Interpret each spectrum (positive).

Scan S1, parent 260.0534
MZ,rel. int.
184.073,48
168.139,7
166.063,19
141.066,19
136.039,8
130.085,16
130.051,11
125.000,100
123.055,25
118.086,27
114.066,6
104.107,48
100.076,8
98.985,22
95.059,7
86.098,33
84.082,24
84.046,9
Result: Low-mass fragments fit 141.066 C6H9N2O2+, 118.086 C5H12NO2+, 114.066 C4H8N3O+, 104.107 C5H14NO+. No confident formula. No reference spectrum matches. Observed at 0.3 min.

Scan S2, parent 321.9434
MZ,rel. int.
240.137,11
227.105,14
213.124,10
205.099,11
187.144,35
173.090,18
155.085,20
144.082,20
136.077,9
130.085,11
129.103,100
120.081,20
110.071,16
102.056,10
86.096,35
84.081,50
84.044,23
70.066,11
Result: Low-mass fragments fit 120.081 C8H10N+, 110.071 C5H8N3+, 102.056 C4H8NO2+, 86.096 C5H12N+, 84.081 C5H10N+, 84.044 C4H6NO+, 70.066 C4H8N+. No confident formula. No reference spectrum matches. Observed at 3.2 min.

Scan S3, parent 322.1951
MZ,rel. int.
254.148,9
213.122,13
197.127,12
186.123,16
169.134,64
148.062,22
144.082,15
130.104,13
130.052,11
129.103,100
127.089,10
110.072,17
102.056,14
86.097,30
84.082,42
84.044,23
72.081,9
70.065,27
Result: Low-mass fragments fit 169.134 C9H17N2O+, 144.082 C10H10N+, 129.103 C6H13N2O+, 102.056 C4H8NO2+, 86.097 C5H12N+, 84.082 C5H10N+, 84.044 C4H6NO+, 72.081 C4H10N+, 70.065 C4H8N+. Candidate ion formulas, none certain: C17H28N3OS+ (score 0.14, explains 60%). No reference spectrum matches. Observed at 3.2 min.

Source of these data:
Organism or sample type: Acinonyx jubatus
Instrument: maXis
Study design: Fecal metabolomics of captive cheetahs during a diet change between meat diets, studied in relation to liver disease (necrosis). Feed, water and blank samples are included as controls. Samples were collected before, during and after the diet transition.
This injection: time: DAY 13; treatment: diet change to new meat diet; health: healthy; method: C18 positive ESI maXis; material: feces
Study: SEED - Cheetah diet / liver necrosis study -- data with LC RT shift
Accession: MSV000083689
